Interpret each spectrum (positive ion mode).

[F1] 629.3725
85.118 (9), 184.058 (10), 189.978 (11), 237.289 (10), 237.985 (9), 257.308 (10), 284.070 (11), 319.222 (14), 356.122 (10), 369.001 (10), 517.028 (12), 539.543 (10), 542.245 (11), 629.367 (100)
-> Composition C38H55NaO4P+; not identified further. Another ion of the same compound would help confirm this. tR 13.0 min.

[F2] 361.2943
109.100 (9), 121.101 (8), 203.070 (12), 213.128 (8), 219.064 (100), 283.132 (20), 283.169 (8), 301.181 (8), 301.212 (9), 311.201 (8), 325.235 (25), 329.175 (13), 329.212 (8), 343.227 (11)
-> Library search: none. No formula scored well. Fragments with one fitting formula: 121.101 C9H13+, 109.100 C8H13+. tR 9.4 min.

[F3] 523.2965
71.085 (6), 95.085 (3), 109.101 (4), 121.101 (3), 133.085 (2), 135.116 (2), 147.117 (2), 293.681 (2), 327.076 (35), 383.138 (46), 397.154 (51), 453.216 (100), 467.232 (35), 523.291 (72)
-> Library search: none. Formula candidates: C32H44O4P+ 0.71. The first would be C32H43O4P as [M+H]+. Assuming C32H44O4P+: main product ions: 467.232 C28H36O4P+, 453.216 C27H34O4P+, 397.154 C23H26O4P+, 383.138 C22H24O4P+, 327.076 C18H16O4P+, 71.085 C5H11+. Losses from the precursor: C4H8 to 467.232. tR 11.5 min.

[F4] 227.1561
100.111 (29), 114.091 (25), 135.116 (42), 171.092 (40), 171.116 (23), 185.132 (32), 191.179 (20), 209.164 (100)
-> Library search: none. No formula scored well. Losses from the precursor: HCl to 191.179. Fragments with one fitting formula: 135.116 C10H15+, 100.111 C6H14N+. tR 10.9 min.

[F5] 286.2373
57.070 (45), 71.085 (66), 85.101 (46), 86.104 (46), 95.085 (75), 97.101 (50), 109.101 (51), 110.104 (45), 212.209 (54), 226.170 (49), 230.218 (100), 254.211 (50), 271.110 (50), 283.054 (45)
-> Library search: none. No formula scored well. Fragments with one fitting formula: 109.101 C8H13+, 97.101 C7H13+, 95.085 C7H11+, 85.101 C6H13+, 71.085 C5H11+, 57.070 C4H9+. tR 9.0 min.

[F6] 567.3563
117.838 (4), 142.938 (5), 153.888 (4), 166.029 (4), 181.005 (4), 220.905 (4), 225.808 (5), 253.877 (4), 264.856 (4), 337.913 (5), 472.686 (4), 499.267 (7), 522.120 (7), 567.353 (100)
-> Ion formula probably C33H53NaO4P+. Another ion of the same compound would help confirm this. tR 12.3 min.

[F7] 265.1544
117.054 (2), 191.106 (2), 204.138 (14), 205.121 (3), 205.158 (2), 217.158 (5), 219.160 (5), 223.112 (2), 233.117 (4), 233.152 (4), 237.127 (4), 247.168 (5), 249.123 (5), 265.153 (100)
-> Ion formula probably C14H21N2O3+. tR 8.5 min.

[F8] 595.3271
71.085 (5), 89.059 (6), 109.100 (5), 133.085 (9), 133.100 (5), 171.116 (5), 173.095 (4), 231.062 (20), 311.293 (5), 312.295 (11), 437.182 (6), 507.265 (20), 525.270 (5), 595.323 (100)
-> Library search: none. No formula scored well. Fragments with one fitting formula: 171.116 C13H15+, 133.100 C10H13+, 133.085 C6H13O3+, 109.100 C8H13+, 89.059 C4H9O2+, 71.085 C5H11+. tR 11.4 min.

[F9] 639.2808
89.059 (21), 133.086 (15), 133.101 (17, C10H13+), 275.088 (20), 503.237 (19, C29H33N3O5+•), 507.270 (16), 508.279 (14, C32H36N4O2+•), 535.269 (52, C33H35N4O3+), 552.271 (100, C35H38NO5+ (loss of CHN3O2)), 561.241 (21), 566.288 (29, C34H38N4O4+•), 579.251 (41), 595.283 (14), 621.261 (18)
-> Ion formula probably C36H39N4O7+. tR 10.9 min.

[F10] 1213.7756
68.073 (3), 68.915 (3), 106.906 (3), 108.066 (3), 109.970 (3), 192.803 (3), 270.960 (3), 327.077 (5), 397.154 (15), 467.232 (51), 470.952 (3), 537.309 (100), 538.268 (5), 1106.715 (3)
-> Ion formula probably C76H111O8P2+. Another ion of the same compound would help confirm this. Much of the strong signal is not assigned to this ion. tR 13.1 min.

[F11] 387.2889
133.101 (9, C10H13+), 147.116 (8, C11H15+), 199.147 (11, C15H19+), 213.162 (8, C16H21+), 227.143 (8, C16H19O+), 275.201 (9), 297.278 (11), 298.280 (27), 319.241 (8, C24H31+ (loss of CH8O3)), 327.195 (9), 337.251 (16, C24H33O+ (loss of CH6O2)), 355.194 (9), 355.258 (9), 369.277 (100, C25H37O2+ (loss of H2O))
-> [M+H-2H2O]+ of C25H42O5; probably Cholic Acid, Methyl Ester, COC(=O)CCC(C)C1CCC2C3C(O)CC4CC(O)CCC4(C)C3CC(O)C12C or a near isomer. tR 9.5 min.
Ranked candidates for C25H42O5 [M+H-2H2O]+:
  Cholic Acid, Methyl Ester, COC(=O)CCC(C)C1CCC2C3C(O)CC4CC(O)CCC4(C)C3CC(O)C12C 0.35
  not listed 0.65

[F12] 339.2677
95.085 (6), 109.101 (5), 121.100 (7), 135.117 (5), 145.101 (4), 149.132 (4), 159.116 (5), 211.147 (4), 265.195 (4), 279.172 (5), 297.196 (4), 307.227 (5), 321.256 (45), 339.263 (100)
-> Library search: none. Formula candidates: C24H35O+ 0.97. Assuming C24H35O+: fragment formulas: 321.256 C24H33+, 211.147 C16H19+, 159.116 C12H15+, 149.132 C11H17+, 145.101 C11H13+, 135.117 C10H15+, 121.100 C9H13+, 109.101 C8H13+, 95.085 C7H11+. Losses from the precursor: H2O to 321.256. tR 9.9 min.

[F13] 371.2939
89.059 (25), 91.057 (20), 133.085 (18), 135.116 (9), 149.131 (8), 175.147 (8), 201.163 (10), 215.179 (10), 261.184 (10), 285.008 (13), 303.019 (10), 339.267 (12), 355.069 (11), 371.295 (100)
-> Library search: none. No formula scored well. Losses from the precursor: CH4O to 339.267. Fragments with one fitting formula: 149.131 C11H17+, 135.116 C10H15+, 133.085 C6H13O3+, 89.059 C4H9O2+. tR 10.6 min.

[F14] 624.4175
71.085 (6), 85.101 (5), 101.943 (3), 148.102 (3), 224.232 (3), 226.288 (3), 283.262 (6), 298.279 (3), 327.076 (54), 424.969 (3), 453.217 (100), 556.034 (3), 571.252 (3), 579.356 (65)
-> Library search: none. Formula candidates: C38H59NO4P+ 0.15. Losses from the precursor: C2H7N to 579.356. Fragments with one fitting formula: 85.101 C6H13+, 71.085 C5H11+. tR 12.8 min.

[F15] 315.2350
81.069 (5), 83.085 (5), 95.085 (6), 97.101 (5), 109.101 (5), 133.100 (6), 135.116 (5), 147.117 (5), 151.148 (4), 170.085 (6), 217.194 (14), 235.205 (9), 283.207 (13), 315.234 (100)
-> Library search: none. Formula candidates: C18H35O2S+ 0.84. Assuming C18H35O2S+: assigned ions: 283.207 C17H31OS+, 235.205 C16H27O+, 217.194 C16H25+, 151.148 C11H19+, 147.117 C11H15+, 135.116 C10H15+, 133.100 C10H13+, 109.101 C8H13+, 97.101 C7H13+, 95.085 C7H11+, 83.085 C6H11+, 81.069 C6H9+. Losses from the precursor: CH4O to 283.207. tR 10.9 min.

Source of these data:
Source given for the study: environmental samples
Instrument: LTQ Orbitrap Elite
Run details: material: seawater or river water; site: Imperial Beach; setting: pier ocean water; method: LC-MS/MS positive mode, LTQ Orbitrap Elite; latitude and longitude as deposited: 32.58 N, 117.14 W; extract: PPL solid-phase extraction
Title: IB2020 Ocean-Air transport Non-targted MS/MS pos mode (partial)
Tags: Non-targted MS/MS, DOM, Aerosols, Anthropogenic pollution
